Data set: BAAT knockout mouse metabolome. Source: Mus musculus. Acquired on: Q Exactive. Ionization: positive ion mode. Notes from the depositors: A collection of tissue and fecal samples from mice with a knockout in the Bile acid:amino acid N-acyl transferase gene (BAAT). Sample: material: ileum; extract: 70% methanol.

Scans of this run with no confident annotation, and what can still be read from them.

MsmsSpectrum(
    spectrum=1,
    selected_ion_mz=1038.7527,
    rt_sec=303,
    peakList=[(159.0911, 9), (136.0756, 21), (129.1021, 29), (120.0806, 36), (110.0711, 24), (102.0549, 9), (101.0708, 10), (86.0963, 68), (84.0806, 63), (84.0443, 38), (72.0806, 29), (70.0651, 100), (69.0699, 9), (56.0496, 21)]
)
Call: Low-mass fragments fit 159.0911 C10H11N2+, 136.0756 C8H10NO+, 129.1021 C6H13N2O+, 120.0806 C8H10N+, 110.0711 C5H8N3+, 102.0549 C4H8NO2+, 101.0708 C4H9N2O+, 86.0963 C5H12N+, 84.0806 C5H10N+, 84.0443 C4H6NO+, 72.0806 C4H10N+, 70.0651 C4H8N+, 69.0699 C5H9+, 56.0496 C3H6N+. Possible markers: 136.0756 (tyrosine immonium), 120.0806 (phenylalanine immonium), 110.0711 (histidine immonium). No confident formula. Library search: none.

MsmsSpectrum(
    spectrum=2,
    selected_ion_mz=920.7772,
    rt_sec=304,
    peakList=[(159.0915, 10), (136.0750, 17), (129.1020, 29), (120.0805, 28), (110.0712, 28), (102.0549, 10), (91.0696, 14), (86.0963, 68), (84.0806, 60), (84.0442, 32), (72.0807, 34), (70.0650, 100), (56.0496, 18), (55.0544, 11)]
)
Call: Low-mass fragments fit 159.0915 C10H11N2+, 129.1020 C6H13N2O+, 120.0805 C8H10N+, 110.0712 C5H8N3+, 102.0549 C4H8NO2+, 86.0963 C5H12N+, 84.0806 C5H10N+, 84.0442 C4H6NO+, 72.0807 C4H10N+, 70.0650 C4H8N+, 56.0496 C3H6N+, 55.0544 C4H7+. Possible markers: 120.0805 (phenylalanine immonium), 110.0712 (histidine immonium), 86.0963 (leucine or isoleucine immonium). No confident formula. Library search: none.

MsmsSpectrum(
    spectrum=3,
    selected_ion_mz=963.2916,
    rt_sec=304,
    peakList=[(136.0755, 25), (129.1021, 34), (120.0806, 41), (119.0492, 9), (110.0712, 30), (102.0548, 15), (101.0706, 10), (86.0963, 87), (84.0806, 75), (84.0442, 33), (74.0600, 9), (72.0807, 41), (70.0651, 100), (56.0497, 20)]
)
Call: Low-mass fragments fit 136.0755 C8H10NO+, 129.1021 C6H13N2O+, 120.0806 C8H10N+, 110.0712 C5H8N3+, 102.0548 C4H8NO2+, 101.0706 C4H9N2O+, 86.0963 C5H12N+, 84.0806 C5H10N+, 84.0442 C4H6NO+, 74.0600 C3H8NO+, 72.0807 C4H10N+, 70.0651 C4H8N+, 56.0497 C3H6N+. Possible markers: 136.0755 (tyrosine immonium), 120.0806 (phenylalanine immonium), 110.0712 (histidine immonium). No confident formula. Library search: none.

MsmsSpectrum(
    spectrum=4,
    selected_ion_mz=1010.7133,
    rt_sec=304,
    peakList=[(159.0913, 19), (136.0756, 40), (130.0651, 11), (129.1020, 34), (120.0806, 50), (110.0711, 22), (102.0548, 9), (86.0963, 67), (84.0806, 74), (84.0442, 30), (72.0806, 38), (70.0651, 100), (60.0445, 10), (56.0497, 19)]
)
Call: Low-mass fragments fit 159.0913 C10H11N2+, 136.0756 C8H10NO+, 130.0651 C9H8N+, 129.1020 C6H13N2O+, 120.0806 C8H10N+, 110.0711 C5H8N3+, 102.0548 C4H8NO2+, 86.0963 C5H12N+, 84.0806 C5H10N+, 84.0442 C4H6NO+, 72.0806 C4H10N+, 70.0651 C4H8N+, 60.0445 C2H6NO+, 56.0497 C3H6N+. Possible markers: 159.0913 (tryptophan immonium), 136.0756 (tyrosine immonium), 120.0806 (phenylalanine immonium). No confident formula. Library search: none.

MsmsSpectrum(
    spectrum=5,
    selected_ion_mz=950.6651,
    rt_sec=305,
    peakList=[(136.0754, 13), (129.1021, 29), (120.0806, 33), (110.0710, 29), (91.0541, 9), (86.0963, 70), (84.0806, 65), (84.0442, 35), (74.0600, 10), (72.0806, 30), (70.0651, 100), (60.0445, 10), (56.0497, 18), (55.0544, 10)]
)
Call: Low-mass fragments fit 136.0754 C8H10NO+, 129.1021 C6H13N2O+, 120.0806 C8H10N+, 110.0710 C5H8N3+, 91.0541 C7H7+, 86.0963 C5H12N+, 84.0806 C5H10N+, 84.0442 C4H6NO+, 74.0600 C3H8NO+, 72.0806 C4H10N+, 70.0651 C4H8N+, 60.0445 C2H6NO+, 56.0497 C3H6N+, 55.0544 C4H7+. Possible markers: 120.0806 (phenylalanine immonium), 110.0710 (histidine immonium), 86.0963 (leucine or isoleucine immonium). No confident formula. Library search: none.

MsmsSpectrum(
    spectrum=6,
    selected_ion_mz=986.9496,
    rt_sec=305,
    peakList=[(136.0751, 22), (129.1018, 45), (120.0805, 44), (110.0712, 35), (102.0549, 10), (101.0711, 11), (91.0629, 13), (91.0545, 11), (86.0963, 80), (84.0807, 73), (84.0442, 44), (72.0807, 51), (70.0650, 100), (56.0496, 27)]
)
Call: Low-mass fragments fit 136.0751 C8H10NO+, 129.1018 C6H13N2O+, 120.0805 C8H10N+, 110.0712 C5H8N3+, 102.0549 C4H8NO2+, 101.0711 C4H9N2O+, 91.0545 C7H7+, 86.0963 C5H12N+, 84.0807 C5H10N+, 84.0442 C4H6NO+, 72.0807 C4H10N+, 70.0650 C4H8N+, 56.0496 C3H6N+. Possible markers: 136.0751 (tyrosine immonium), 120.0805 (phenylalanine immonium), 110.0712 (histidine immonium). No confident formula. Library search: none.

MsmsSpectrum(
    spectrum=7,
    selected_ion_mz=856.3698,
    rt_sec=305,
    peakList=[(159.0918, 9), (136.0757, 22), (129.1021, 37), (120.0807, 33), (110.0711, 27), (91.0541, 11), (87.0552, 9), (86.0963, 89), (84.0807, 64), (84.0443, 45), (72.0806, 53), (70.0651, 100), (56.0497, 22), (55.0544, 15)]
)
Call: Low-mass fragments fit 159.0918 C10H11N2+, 136.0757 C8H10NO+, 129.1021 C6H13N2O+, 120.0807 C8H10N+, 110.0711 C5H8N3+, 91.0541 C7H7+, 87.0552 C3H7N2O+, 86.0963 C5H12N+, 84.0807 C5H10N+, 84.0443 C4H6NO+, 72.0806 C4H10N+, 70.0651 C4H8N+, 56.0497 C3H6N+, 55.0544 C4H7+. Possible markers: 136.0757 (tyrosine immonium), 120.0807 (phenylalanine immonium), 110.0711 (histidine immonium). No confident formula. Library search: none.

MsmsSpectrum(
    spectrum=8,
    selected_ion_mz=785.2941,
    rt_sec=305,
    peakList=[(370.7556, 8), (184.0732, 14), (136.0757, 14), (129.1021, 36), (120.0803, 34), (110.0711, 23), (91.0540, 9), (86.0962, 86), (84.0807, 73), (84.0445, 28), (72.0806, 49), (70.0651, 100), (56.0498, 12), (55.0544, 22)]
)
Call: Low-mass fragments fit 136.0757 C8H10NO+, 129.1021 C6H13N2O+, 120.0803 C8H10N+, 110.0711 C5H8N3+, 91.0540 C7H7+, 86.0962 C5H12N+, 84.0807 C5H10N+, 84.0445 C4H6NO+, 72.0806 C4H10N+, 70.0651 C4H8N+, 56.0498 C3H6N+, 55.0544 C4H7+. Possible markers: 120.0803 (phenylalanine immonium), 110.0711 (histidine immonium), 84.0807 (lysine or pipecolate immonium). No confident formula. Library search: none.

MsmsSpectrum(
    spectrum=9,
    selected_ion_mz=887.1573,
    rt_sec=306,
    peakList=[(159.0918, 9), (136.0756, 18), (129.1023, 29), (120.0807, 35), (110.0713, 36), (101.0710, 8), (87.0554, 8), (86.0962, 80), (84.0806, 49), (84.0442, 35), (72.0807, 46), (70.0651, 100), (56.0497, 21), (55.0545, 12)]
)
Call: Low-mass fragments fit 159.0918 C10H11N2+, 136.0756 C8H10NO+, 129.1023 C6H13N2O+, 120.0807 C8H10N+, 110.0713 C5H8N3+, 101.0710 C4H9N2O+, 87.0554 C3H7N2O+, 86.0962 C5H12N+, 84.0806 C5H10N+, 84.0442 C4H6NO+, 72.0807 C4H10N+, 70.0651 C4H8N+, 56.0497 C3H6N+, 55.0545 C4H7+. Possible markers: 136.0756 (tyrosine immonium), 120.0807 (phenylalanine immonium), 110.0713 (histidine immonium). No confident formula. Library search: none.

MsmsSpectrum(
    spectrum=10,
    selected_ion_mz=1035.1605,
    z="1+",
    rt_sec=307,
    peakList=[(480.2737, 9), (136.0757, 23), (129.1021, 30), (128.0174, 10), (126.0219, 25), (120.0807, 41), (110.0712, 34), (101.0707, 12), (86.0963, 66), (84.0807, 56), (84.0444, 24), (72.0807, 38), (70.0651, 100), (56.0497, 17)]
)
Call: Low-mass fragments fit 136.0757 C8H10NO+, 129.1021 C6H13N2O+, 120.0807 C8H10N+, 110.0712 C5H8N3+, 101.0707 C4H9N2O+, 86.0963 C5H12N+, 84.0807 C5H10N+, 84.0444 C4H6NO+, 72.0807 C4H10N+, 70.0651 C4H8N+, 56.0497 C3H6N+. Possible markers: 136.0757 (tyrosine immonium), 120.0807 (phenylalanine immonium), 110.0712 (histidine immonium). No confident formula. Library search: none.

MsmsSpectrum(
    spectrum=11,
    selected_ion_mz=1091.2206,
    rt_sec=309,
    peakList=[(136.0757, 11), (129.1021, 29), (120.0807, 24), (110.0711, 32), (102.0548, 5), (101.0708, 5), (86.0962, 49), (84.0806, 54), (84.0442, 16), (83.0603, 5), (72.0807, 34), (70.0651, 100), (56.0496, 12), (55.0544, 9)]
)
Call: Low-mass fragments fit 136.0757 C8H10NO+, 129.1021 C6H13N2O+, 120.0807 C8H10N+, 110.0711 C5H8N3+, 101.0708 C4H9N2O+, 86.0962 C5H12N+, 84.0806 C5H10N+, 84.0442 C4H6NO+, 83.0603 C4H7N2+, 72.0807 C4H10N+, 70.0651 C4H8N+, 56.0496 C3H6N+, 55.0544 C4H7+. Possible markers: 120.0807 (phenylalanine immonium), 110.0711 (histidine immonium), 86.0962 (leucine or isoleucine immonium). No confident formula. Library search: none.

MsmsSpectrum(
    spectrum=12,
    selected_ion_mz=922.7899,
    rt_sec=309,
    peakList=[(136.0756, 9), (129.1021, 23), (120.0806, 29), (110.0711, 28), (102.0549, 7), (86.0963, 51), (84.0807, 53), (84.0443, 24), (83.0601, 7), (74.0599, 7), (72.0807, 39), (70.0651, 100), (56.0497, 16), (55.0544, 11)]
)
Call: Low-mass fragments fit 136.0756 C8H10NO+, 129.1021 C6H13N2O+, 120.0806 C8H10N+, 110.0711 C5H8N3+, 102.0549 C4H8NO2+, 86.0963 C5H12N+, 84.0807 C5H10N+, 84.0443 C4H6NO+, 83.0601 C4H7N2+, 74.0599 C3H8NO+, 72.0807 C4H10N+, 70.0651 C4H8N+, 56.0497 C3H6N+, 55.0544 C4H7+. Possible markers: 120.0806 (phenylalanine immonium), 110.0711 (histidine immonium), 86.0963 (leucine or isoleucine immonium). No confident formula. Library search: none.

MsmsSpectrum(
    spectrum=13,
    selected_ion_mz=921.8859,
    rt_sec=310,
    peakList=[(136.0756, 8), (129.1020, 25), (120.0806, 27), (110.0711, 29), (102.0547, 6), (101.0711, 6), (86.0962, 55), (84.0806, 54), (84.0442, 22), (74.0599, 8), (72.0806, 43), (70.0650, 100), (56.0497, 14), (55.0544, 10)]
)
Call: Low-mass fragments fit 136.0756 C8H10NO+, 129.1020 C6H13N2O+, 120.0806 C8H10N+, 110.0711 C5H8N3+, 102.0547 C4H8NO2+, 101.0711 C4H9N2O+, 86.0962 C5H12N+, 84.0806 C5H10N+, 84.0442 C4H6NO+, 74.0599 C3H8NO+, 72.0806 C4H10N+, 70.0650 C4H8N+, 56.0497 C3H6N+, 55.0544 C4H7+. Possible markers: 120.0806 (phenylalanine immonium), 110.0711 (histidine immonium), 86.0962 (leucine or isoleucine immonium). No confident formula. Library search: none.

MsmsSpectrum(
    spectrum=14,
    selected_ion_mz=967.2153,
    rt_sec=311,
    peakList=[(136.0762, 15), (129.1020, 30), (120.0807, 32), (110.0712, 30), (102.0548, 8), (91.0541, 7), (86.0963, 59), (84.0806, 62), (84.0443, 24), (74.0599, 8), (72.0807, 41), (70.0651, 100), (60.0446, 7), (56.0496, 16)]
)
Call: Low-mass fragments fit 129.1020 C6H13N2O+, 120.0807 C8H10N+, 110.0712 C5H8N3+, 102.0548 C4H8NO2+, 91.0541 C7H7+, 86.0963 C5H12N+, 84.0806 C5H10N+, 84.0443 C4H6NO+, 74.0599 C3H8NO+, 72.0807 C4H10N+, 70.0651 C4H8N+, 60.0446 C2H6NO+, 56.0496 C3H6N+. Possible markers: 120.0807 (phenylalanine immonium), 110.0712 (histidine immonium), 86.0963 (leucine or isoleucine immonium). No confident formula. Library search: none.

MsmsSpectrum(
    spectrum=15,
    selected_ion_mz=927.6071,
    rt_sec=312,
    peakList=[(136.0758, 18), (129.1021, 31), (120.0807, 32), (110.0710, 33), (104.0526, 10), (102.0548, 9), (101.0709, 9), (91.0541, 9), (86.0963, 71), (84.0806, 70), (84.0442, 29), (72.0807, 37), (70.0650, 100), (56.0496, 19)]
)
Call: Low-mass fragments fit 136.0758 C8H10NO+, 129.1021 C6H13N2O+, 120.0807 C8H10N+, 110.0710 C5H8N3+, 102.0548 C4H8NO2+, 101.0709 C4H9N2O+, 91.0541 C7H7+, 86.0963 C5H12N+, 84.0806 C5H10N+, 84.0442 C4H6NO+, 72.0807 C4H10N+, 70.0650 C4H8N+, 56.0496 C3H6N+. Possible markers: 136.0758 (tyrosine immonium), 120.0807 (phenylalanine immonium), 110.0710 (histidine immonium). No confident formula. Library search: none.

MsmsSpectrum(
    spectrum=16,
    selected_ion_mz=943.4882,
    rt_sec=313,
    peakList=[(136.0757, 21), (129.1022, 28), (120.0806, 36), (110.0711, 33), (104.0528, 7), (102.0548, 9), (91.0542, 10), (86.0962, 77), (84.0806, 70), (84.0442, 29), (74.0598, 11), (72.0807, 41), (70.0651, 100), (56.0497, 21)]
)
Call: Low-mass fragments fit 136.0757 C8H10NO+, 129.1022 C6H13N2O+, 120.0806 C8H10N+, 110.0711 C5H8N3+, 102.0548 C4H8NO2+, 91.0542 C7H7+, 86.0962 C5H12N+, 84.0806 C5H10N+, 84.0442 C4H6NO+, 74.0598 C3H8NO+, 72.0807 C4H10N+, 70.0651 C4H8N+, 56.0497 C3H6N+. Possible markers: 136.0757 (tyrosine immonium), 120.0806 (phenylalanine immonium), 110.0711 (histidine immonium). No confident formula. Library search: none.

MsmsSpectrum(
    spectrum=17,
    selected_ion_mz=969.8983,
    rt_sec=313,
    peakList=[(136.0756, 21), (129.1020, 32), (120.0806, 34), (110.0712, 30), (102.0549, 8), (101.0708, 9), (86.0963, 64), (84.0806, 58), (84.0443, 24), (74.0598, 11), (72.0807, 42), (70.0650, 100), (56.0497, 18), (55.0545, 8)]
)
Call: Low-mass fragments fit 136.0756 C8H10NO+, 129.1020 C6H13N2O+, 120.0806 C8H10N+, 110.0712 C5H8N3+, 102.0549 C4H8NO2+, 101.0708 C4H9N2O+, 86.0963 C5H12N+, 84.0806 C5H10N+, 84.0443 C4H6NO+, 74.0598 C3H8NO+, 72.0807 C4H10N+, 70.0650 C4H8N+, 56.0497 C3H6N+, 55.0545 C4H7+. Possible markers: 136.0756 (tyrosine immonium), 120.0806 (phenylalanine immonium), 110.0712 (histidine immonium). No confident formula. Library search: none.

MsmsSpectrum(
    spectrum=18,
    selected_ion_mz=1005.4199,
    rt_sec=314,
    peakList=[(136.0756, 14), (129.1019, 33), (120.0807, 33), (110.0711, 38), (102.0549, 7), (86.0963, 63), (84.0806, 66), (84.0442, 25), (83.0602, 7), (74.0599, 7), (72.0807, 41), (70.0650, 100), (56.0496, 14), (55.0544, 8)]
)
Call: Low-mass fragments fit 136.0756 C8H10NO+, 129.1019 C6H13N2O+, 120.0807 C8H10N+, 110.0711 C5H8N3+, 102.0549 C4H8NO2+, 86.0963 C5H12N+, 84.0806 C5H10N+, 84.0442 C4H6NO+, 83.0602 C4H7N2+, 74.0599 C3H8NO+, 72.0807 C4H10N+, 70.0650 C4H8N+, 56.0496 C3H6N+, 55.0544 C4H7+. Possible markers: 120.0807 (phenylalanine immonium), 110.0711 (histidine immonium), 86.0963 (leucine or isoleucine immonium). No confident formula. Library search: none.

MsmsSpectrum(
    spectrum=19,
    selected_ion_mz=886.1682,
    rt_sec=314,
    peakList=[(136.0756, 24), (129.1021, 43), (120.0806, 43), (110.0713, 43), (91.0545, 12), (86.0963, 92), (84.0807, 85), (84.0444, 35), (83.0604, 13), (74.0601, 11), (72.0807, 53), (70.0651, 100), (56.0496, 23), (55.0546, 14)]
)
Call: Low-mass fragments fit 136.0756 C8H10NO+, 129.1021 C6H13N2O+, 120.0806 C8H10N+, 110.0713 C5H8N3+, 91.0545 C7H7+, 86.0963 C5H12N+, 84.0807 C5H10N+, 84.0444 C4H6NO+, 83.0604 C4H7N2+, 74.0601 C3H8NO+, 72.0807 C4H10N+, 70.0651 C4H8N+, 56.0496 C3H6N+, 55.0546 C4H7+. Possible markers: 136.0756 (tyrosine immonium), 120.0806 (phenylalanine immonium), 110.0713 (histidine immonium). No confident formula. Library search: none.

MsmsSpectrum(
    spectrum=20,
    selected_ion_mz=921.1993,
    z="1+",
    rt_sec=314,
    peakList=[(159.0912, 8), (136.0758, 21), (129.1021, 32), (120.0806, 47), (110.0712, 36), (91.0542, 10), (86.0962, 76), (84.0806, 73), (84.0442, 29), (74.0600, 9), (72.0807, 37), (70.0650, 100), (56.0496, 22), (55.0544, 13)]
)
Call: Low-mass fragments fit 159.0912 C10H11N2+, 136.0758 C8H10NO+, 129.1021 C6H13N2O+, 120.0806 C8H10N+, 110.0712 C5H8N3+, 91.0542 C7H7+, 86.0962 C5H12N+, 84.0806 C5H10N+, 84.0442 C4H6NO+, 74.0600 C3H8NO+, 72.0807 C4H10N+, 70.0650 C4H8N+, 56.0496 C3H6N+, 55.0544 C4H7+. Possible markers: 136.0758 (tyrosine immonium), 120.0806 (phenylalanine immonium), 110.0712 (histidine immonium). No confident formula. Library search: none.

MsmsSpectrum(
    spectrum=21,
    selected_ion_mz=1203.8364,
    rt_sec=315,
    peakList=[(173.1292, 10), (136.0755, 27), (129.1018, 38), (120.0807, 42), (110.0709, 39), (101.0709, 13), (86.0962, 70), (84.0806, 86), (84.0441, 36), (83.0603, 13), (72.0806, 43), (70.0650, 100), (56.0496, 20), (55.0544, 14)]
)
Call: Low-mass fragments fit 136.0755 C8H10NO+, 129.1018 C6H13N2O+, 120.0807 C8H10N+, 110.0709 C5H8N3+, 101.0709 C4H9N2O+, 86.0962 C5H12N+, 84.0806 C5H10N+, 84.0441 C4H6NO+, 83.0603 C4H7N2+, 72.0806 C4H10N+, 70.0650 C4H8N+, 56.0496 C3H6N+, 55.0544 C4H7+. Possible markers: 136.0755 (tyrosine immonium), 120.0807 (phenylalanine immonium), 110.0709 (histidine immonium). No confident formula. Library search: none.

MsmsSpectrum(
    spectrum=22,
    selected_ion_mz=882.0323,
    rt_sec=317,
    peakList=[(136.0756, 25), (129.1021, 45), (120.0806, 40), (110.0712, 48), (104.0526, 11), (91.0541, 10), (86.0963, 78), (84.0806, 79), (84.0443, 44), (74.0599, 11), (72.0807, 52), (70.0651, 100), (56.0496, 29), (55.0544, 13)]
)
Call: Low-mass fragments fit 136.0756 C8H10NO+, 129.1021 C6H13N2O+, 120.0806 C8H10N+, 110.0712 C5H8N3+, 91.0541 C7H7+, 86.0963 C5H12N+, 84.0806 C5H10N+, 84.0443 C4H6NO+, 74.0599 C3H8NO+, 72.0807 C4H10N+, 70.0651 C4H8N+, 56.0496 C3H6N+, 55.0544 C4H7+. Possible markers: 136.0756 (tyrosine immonium), 120.0806 (phenylalanine immonium), 110.0712 (histidine immonium). No confident formula. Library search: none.

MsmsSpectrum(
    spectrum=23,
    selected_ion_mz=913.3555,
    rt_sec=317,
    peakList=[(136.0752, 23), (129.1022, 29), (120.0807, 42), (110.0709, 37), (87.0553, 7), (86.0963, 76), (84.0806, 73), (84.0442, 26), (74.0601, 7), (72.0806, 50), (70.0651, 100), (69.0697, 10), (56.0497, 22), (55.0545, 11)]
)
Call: Low-mass fragments fit 136.0752 C8H10NO+, 129.1022 C6H13N2O+, 120.0807 C8H10N+, 110.0709 C5H8N3+, 87.0553 C3H7N2O+, 86.0963 C5H12N+, 84.0806 C5H10N+, 84.0442 C4H6NO+, 74.0601 C3H8NO+, 72.0806 C4H10N+, 70.0651 C4H8N+, 69.0697 C5H9+, 56.0497 C3H6N+, 55.0545 C4H7+. Possible markers: 136.0752 (tyrosine immonium), 120.0807 (phenylalanine immonium), 110.0709 (histidine immonium). No confident formula. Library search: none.

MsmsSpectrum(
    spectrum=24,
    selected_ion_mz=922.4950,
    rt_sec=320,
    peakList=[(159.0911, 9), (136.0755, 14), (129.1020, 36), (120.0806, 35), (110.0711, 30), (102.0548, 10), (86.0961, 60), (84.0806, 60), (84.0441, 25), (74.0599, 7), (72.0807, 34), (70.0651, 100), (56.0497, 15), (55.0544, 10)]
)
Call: Low-mass fragments fit 159.0911 C10H11N2+, 136.0755 C8H10NO+, 129.1020 C6H13N2O+, 120.0806 C8H10N+, 110.0711 C5H8N3+, 102.0548 C4H8NO2+, 86.0961 C5H12N+, 84.0806 C5H10N+, 84.0441 C4H6NO+, 74.0599 C3H8NO+, 72.0807 C4H10N+, 70.0651 C4H8N+, 56.0497 C3H6N+, 55.0544 C4H7+. Possible markers: 120.0806 (phenylalanine immonium), 110.0711 (histidine immonium), 86.0961 (leucine or isoleucine immonium). No confident formula. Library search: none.

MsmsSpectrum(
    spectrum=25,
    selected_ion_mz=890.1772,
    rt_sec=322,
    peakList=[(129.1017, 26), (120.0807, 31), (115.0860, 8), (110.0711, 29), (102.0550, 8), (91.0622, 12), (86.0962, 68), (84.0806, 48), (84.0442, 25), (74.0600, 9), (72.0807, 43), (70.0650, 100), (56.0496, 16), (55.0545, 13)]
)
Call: Low-mass fragments fit 129.1017 C6H13N2O+, 120.0807 C8H10N+, 115.0860 C5H11N2O+, 110.0711 C5H8N3+, 102.0550 C4H8NO2+, 86.0962 C5H12N+, 84.0806 C5H10N+, 84.0442 C4H6NO+, 74.0600 C3H8NO+, 72.0807 C4H10N+, 70.0650 C4H8N+, 56.0496 C3H6N+, 55.0545 C4H7+. Possible markers: 120.0807 (phenylalanine immonium), 110.0711 (histidine immonium), 86.0962 (leucine or isoleucine immonium). No confident formula. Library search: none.

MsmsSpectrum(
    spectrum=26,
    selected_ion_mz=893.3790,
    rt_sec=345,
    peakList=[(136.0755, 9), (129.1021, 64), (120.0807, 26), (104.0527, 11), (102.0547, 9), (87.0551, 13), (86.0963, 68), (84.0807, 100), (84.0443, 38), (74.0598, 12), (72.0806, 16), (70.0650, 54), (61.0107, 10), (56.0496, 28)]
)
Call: Low-mass fragments fit 136.0755 C8H10NO+, 129.1021 C6H13N2O+, 120.0807 C8H10N+, 102.0547 C4H8NO2+, 87.0551 C3H7N2O+, 86.0963 C5H12N+, 84.0807 C5H10N+, 84.0443 C4H6NO+, 74.0598 C3H8NO+, 72.0806 C4H10N+, 70.0650 C4H8N+, 56.0496 C3H6N+. Possible markers: 120.0807 (phenylalanine immonium), 86.0963 (leucine or isoleucine immonium), 84.0807 (lysine or pipecolate immonium). No confident formula. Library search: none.

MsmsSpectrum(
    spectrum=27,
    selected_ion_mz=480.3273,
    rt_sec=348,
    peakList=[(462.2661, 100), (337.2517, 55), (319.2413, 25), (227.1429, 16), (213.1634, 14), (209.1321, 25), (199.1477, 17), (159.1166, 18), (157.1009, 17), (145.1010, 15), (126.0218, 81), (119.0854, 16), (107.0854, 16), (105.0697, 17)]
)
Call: Low-mass fragments fit 159.1166 C12H15+, 157.1009 C12H13+, 145.1010 C11H13+, 119.0854 C9H11+, 107.0854 C8H11+, 105.0697 C8H9+. No confident formula. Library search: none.

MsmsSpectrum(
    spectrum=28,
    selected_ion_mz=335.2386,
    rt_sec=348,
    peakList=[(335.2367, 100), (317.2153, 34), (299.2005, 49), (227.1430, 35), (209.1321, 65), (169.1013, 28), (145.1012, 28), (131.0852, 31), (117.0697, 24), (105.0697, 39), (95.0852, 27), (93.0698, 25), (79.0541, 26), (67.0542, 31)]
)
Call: Low-mass fragments fit 169.1013 C13H13+, 145.1012 C11H13+, 131.0852 C10H11+, 117.0697 C9H9+, 105.0697 C8H9+, 95.0852 C7H11+, 93.0698 C7H9+, 79.0541 C6H7+, 67.0542 C5H7+. No confident formula. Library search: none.

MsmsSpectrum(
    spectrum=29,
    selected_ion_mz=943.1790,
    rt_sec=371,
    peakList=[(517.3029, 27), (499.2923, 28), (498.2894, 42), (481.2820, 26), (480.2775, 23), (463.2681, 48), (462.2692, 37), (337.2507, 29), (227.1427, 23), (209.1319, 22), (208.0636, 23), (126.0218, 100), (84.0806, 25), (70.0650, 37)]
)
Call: Low-mass fragments fit 84.0806 C5H10N+, 70.0650 C4H8N+. Possible markers: 84.0806 (lysine or pipecolate immonium), 70.0650 (proline immonium). No confident formula. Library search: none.
